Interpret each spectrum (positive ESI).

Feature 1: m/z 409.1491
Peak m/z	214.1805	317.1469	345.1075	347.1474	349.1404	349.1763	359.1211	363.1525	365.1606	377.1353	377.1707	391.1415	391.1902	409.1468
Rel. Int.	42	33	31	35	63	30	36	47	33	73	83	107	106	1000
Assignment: Best ion formula, uncertain: C20H25O9+. Retention time: 262 s.

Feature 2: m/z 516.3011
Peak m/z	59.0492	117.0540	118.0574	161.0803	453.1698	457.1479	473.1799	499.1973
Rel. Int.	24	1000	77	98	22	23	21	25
annotation	-	C5H9O3+	-	C7H13O4+	-	-	-	-
Assignment: C22H46NO12+; most likely C22H42O12 as [M+NH4]+. No structure assigned. Likely class: Carboxylic acids and derivatives. Retention time: 295 s.
Ranked candidates for C22H42O12 [M+NH4]+: CCOC(=O)CCOCCOCCOCCOCCOCCOCCOCCOCC(=O)OC (46%); other (54%)

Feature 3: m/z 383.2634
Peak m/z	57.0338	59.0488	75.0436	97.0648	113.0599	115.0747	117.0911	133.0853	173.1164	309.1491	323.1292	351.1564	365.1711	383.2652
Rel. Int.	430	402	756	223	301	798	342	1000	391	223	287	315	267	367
annotation	C3H5O+	C3H7O+	C3H7O2+	C6H9O+	C6H9O2+	C6H11O2+	C6H13O2+	C6H13O3+	C9H17O3+	-	-	-	-	C18H39O8+ precursor
Assignment: [M+H]+ of C18H38O8; a weak lead is CC(O)COC(C)COCC(COCC(C)OC(C)CO)OCC(C)O or something close to it. Likely class: Organooxygen compounds. Retention time: 289 s.

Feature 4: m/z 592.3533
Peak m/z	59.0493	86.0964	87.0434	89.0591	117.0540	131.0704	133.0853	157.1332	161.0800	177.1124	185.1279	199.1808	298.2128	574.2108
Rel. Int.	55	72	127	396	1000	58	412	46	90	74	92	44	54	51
annotation	C3H7O+	-	C4H7O2+	C4H9O2+	C5H9O3+	C6H11O3+	C6H13O3+	-	C7H13O4+	C8H17O4+	-	-	-	-
Assignment: Likely COC(=O)COCCOCCOCCOCCOCCOCCOCCOCCOCCOCCOCCO (C25H50O14, [M+NH4]+). Likely class: Carboxylic acids and derivatives. Retention time: 279 s.
Ranked candidates for C25H50O14 [M+NH4]+: COC(=O)COCCOCCOCCOCCOCCOCCOCCOCCOCCOCCOCCO (71%); other (29%)

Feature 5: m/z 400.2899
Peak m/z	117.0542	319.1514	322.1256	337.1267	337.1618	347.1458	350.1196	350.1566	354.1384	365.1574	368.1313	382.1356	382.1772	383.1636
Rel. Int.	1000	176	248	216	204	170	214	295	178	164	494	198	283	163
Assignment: Best ion formula, uncertain: C18H42NO8+. The call may need more than this one scan. Retention time: 281 s.

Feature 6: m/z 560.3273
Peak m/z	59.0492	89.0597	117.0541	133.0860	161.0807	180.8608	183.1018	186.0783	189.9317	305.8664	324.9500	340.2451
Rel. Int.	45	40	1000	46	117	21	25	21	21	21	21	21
annotation	C3H7O+	C4H9O2+	C5H9O3+	C6H13O3+	C7H13O4+	-	-	-	-	-	-	-
Assignment: C24H50NO13+; most likely C24H46O13 as [M+NH4]+. No structure assigned. This scan alone may not settle the call. Retention time: 305 s.
Ranked candidates for C24H46O13 [M+NH4]+: CCOC(=O)CCOCCOCCOCCOCCOCCOCCOCCOCCOCC(=O)OC (9%); COC(=O)CCCOCCOCCOCCOCCOCCOCCOCCOCCOCC(=O)OC (in silico) (4%); COC(=O)COCCOCCOCCOCCOCCOCCOCCOCCOCCOCC(C)=O (in silico) (3%); other (84%)

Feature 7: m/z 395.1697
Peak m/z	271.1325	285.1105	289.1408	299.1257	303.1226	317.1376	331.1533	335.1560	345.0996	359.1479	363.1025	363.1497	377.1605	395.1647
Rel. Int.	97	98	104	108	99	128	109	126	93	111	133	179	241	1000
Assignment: Losses from the precursor: 2 H2O to 359.1479, CH2O2 + H2O to 331.1533. Retention time: 306 s.

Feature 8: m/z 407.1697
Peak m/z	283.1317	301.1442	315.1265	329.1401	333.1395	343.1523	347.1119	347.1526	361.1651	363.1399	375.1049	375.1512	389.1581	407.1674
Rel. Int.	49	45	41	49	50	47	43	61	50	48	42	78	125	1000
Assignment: C21H27O8+; most likely C21H26O8 as [M+H]+. No structure assigned. Retention time: 307 s.

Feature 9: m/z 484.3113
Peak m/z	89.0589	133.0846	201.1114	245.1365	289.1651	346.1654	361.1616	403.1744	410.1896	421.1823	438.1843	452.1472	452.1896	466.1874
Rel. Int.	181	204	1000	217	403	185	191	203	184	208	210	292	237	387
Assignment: Low-mass fragments fit 89.0589 C4H9O2+. Retention time: 312 s.

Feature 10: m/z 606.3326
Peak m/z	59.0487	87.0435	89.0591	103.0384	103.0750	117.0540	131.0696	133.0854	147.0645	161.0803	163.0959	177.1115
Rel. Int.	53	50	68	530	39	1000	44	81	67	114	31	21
annotation	C3H7O+	C4H7O2+	C4H9O2+	C4H7O3+	-	C5H9O3+	C6H11O3+	C6H13O3+	C6H11O4+	C7H13O4+	-	-
Assignment: Likely COC(=O)COCCOCCOCCOCCOCCOCCOCCOCCOCCOCCOCC(=O)O (C25H48O15, [M+NH4]+). Likely class: Carboxylic acids and derivatives. Retention time: 282 s.
Ranked candidates for C25H48O15 [M+NH4]+: COC(=O)COCCOCCOCCOCCOCCOCCOCCOCCOCCOCCOCC(=O)O (71%); other (29%)

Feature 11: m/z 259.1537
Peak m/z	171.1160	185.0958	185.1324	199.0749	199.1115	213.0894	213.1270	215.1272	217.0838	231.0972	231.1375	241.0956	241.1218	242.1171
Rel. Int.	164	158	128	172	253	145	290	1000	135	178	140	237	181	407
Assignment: Best ion formula, uncertain: C13H23O5+. This scan alone may not settle the call. Retention time: 305 s.

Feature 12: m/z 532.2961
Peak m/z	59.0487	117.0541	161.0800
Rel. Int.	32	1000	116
annotation	-	C5H9O3+	C7H13O4+
Assignment: Likely COC(=O)COCCOCCOCCOCCOCCOCCOCCOCCOCC(=O)OC (C22H42O13, [M+NH4]+). Likely class: Carboxylic acids and derivatives. Retention time: 305 s.
Ranked candidates for C22H42O13 [M+NH4]+: COC(=O)COCCOCCOCCOCCOCCOCCOCCOCCOCC(=O)OC (74%); O=C(O)CCOCCOCCOCCOCCOCCOCCOCCOCCOCCC(=O)O (3%); other (23%)

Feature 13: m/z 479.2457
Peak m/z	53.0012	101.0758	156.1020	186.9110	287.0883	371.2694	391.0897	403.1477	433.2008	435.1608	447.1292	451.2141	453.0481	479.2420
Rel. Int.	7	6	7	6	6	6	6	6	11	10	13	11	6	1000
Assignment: Best ion formula, uncertain: C20H40NaO11+. Another ion of the same compound would help confirm this. Retention time: 281 s.

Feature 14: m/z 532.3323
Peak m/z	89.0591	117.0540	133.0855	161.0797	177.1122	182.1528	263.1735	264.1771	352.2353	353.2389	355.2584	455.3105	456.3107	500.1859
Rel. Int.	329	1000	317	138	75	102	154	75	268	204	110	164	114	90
annotation	C4H9O2+	C5H9O3+	C6H13O3+	C7H13O4+	C8H17O4+	C11H20NO+	-	-	-	-	-	-	-	-
Assignment: Best ion formula, uncertain: C23H50NO12+. Likely class: Carboxylic acids and derivatives. Retention time: 260 s.

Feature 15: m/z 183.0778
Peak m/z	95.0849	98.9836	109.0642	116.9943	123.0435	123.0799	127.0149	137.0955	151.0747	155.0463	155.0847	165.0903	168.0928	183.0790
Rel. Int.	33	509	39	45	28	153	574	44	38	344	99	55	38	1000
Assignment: Tentative formulas, best first: C6H16O4P+, score 0.33. Losses from the precursor: C2H4 to 155.0463, C4H8 to 127.0149. Low-mass fragments fit 155.0847 C12H11+, 109.0642 C7H9O+, 95.0849 C7H11+. Retention time: 288 s.

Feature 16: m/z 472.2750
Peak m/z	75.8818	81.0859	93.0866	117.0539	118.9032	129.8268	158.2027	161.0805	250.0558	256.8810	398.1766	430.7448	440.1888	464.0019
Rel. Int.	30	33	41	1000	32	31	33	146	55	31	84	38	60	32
annotation	-	-	-	C5H9O3+	-	-	-	C7H13O4+	-	-	-	-	-	-
Assignment: C20H42NO11+; most likely C20H38O11 as [M+NH4]+. No structure assigned. This scan alone may not settle the call. Retention time: 284 s.
Ranked candidates for C20H38O11 [M+NH4]+: CCOC(=O)CCOCCOCCOCCOCCOCCOCCOCC(=O)OC (11%); COC(=O)COCCOCCOCCOCCOCCOCCOCCOCC(C)=O (in silico) (4%); COC(=O)CCCOCCOCCOCCOCCOCCOCCOCC(=O)OC (in silico) (3%); other (82%)

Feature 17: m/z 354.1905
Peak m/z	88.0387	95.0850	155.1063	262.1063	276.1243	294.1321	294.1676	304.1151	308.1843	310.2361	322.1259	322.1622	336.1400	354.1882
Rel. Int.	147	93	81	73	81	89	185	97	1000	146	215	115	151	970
annotation	C3H6NO2+	C7H11+	C9H15O2+	-	-	C15H20NO5+ (loss of C3H8O)	-	-	C17H26NO4+ (loss of CH2O2)	-	-	-	-	C18H28NO6+ precursor
Assignment: Best ion formula, uncertain: C18H28NO6+. Retention time: 276 s.

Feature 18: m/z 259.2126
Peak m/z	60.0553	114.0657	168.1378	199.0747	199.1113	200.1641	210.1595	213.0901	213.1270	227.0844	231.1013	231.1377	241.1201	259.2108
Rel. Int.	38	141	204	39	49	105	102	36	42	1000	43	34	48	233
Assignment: Ion formula C12H27N4O2+; adduct and structure open. This scan alone may not settle the call. Retention time: 266 s.

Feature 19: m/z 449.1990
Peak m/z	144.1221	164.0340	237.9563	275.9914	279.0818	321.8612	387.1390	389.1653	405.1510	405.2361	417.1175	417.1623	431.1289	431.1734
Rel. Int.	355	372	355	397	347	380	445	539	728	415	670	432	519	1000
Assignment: Best ion formula, uncertain: C18H34NaO11+. Another ion of the same compound would help confirm this. Retention time: 286 s.

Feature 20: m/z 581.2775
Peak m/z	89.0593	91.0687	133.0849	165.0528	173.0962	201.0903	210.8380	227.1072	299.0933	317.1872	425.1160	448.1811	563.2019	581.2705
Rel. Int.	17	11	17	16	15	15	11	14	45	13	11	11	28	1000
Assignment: Low-mass fragments fit 89.0593 C4H9O2+. Retention time: 314 s.

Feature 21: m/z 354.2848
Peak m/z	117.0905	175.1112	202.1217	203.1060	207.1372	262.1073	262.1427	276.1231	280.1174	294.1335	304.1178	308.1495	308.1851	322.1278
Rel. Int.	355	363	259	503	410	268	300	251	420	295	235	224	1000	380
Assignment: Ion formula C17H40NO6+; adduct and structure open. This scan alone may not settle the call. Some main peaks are unassigned, so the spectrum may be mixed. Retention time: 303 s.

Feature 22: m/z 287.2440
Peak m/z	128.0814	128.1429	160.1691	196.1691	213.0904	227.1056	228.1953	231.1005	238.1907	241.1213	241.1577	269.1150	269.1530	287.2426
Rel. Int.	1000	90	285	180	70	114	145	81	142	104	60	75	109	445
annotation	C5H10N3O+	C8H18N+	C9H22NO+	C12H22NO+ (loss of C2H9N3O)	-	-	C13H26NO2+ (loss of CH5N3)	-	C13H24N3O+ (loss of CH7NO)	-	-	-	-	C14H31N4O2+ precursor
Assignment: C14H31N4O2+; most likely C14H30N4O2 as [M+H]+. No structure assigned. Retention time: 307 s.

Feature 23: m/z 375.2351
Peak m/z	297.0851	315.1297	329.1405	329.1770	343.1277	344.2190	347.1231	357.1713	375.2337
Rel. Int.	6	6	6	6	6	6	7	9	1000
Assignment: Ion formula C17H36NaO7+; adduct and structure open. Another ion of the same compound would help confirm this. Retention time: 308 s.

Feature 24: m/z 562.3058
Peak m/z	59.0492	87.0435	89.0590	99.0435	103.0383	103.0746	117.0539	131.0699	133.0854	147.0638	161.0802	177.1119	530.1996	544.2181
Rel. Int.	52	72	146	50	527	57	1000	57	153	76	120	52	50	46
annotation	C3H7O+	C4H7O2+	C4H9O2+	C5H7O2+	C4H7O3+	C5H11O2+	C5H9O3+	C6H11O3+	C6H13O3+	C6H11O4+	C7H13O4+	C8H17O4+	-	-
Assignment: [M+NH4]+ of C23H44O14; best candidate, uncertain: COC(=O)COCCOCCOCCOCCOCCOCCOCCOCCOCCOCC(=O)O. Likely class: Carboxylic acids and derivatives. Retention time: 274 s.
Ranked candidates for C23H44O14 [M+NH4]+: COC(=O)COCCOCCOCCOCCOCCOCCOCCOCCOCCOCC(=O)O (61%); other (39%)

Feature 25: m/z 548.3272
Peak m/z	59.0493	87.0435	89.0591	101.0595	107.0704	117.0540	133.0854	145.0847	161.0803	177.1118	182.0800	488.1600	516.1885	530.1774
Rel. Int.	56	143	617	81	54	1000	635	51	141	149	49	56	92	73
annotation	C3H7O+	C4H7O2+	C4H9O2+	C5H9O2+	C4H11O3+	C5H9O3+	C6H13O3+	C7H13O3+	C7H13O4+	C8H17O4+	C9H12NO3+	-	-	-
Assignment: Likely COC(=O)COCCOCCOCCOCCOCCOCCOCCOCCOCCOCCO (C23H46O13, [M+NH4]+). Likely class: Carboxylic acids and derivatives. Retention time: 271 s.
Ranked candidates for C23H46O13 [M+NH4]+: COC(=O)COCCOCCOCCOCCOCCOCCOCCOCCOCCOCCO (70%); O=C(O)CCOCCOCCOCCOCCOCCOCCOCCOCCOCCOCCO (4%); other (26%)

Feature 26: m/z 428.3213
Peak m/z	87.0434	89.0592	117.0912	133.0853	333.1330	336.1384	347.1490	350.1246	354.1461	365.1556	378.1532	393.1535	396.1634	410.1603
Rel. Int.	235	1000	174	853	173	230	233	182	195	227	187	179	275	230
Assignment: Best ion formula, uncertain: C20H46NO8+. The call may need more than this one scan. Retention time: 290 s.

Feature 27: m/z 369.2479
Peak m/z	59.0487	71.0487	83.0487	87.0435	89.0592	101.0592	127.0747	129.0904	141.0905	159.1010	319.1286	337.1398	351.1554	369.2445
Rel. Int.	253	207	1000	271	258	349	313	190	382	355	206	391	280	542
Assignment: Low-mass fragments fit 159.1010 C8H15O3+, 141.0905 C8H13O2+, 129.0904 C7H13O2+, 127.0747 C7H11O2+, 101.0592 C5H9O2+, 89.0592 C4H9O2+, 87.0435 C4H7O2+, 83.0487 C5H7O+, 71.0487 C4H7O+, 59.0487 C3H7O+. Retention time: 261 s.

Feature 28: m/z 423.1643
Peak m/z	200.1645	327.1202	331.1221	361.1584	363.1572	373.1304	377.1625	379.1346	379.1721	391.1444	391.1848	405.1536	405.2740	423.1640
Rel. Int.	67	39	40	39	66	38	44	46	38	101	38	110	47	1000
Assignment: Best ion formula, uncertain: C21H27O9+. Retention time: 292 s.

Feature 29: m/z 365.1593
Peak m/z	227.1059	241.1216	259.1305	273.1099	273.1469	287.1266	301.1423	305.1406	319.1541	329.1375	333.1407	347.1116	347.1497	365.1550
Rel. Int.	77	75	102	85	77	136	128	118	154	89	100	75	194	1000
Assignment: Losses from the precursor: 2 H2O to 329.1375, CH2O2 + H2O to 301.1423. Retention time: 304 s.

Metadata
Source given for the study: environmental samples
MS platform: LTQ Orbitrap Elite
Material: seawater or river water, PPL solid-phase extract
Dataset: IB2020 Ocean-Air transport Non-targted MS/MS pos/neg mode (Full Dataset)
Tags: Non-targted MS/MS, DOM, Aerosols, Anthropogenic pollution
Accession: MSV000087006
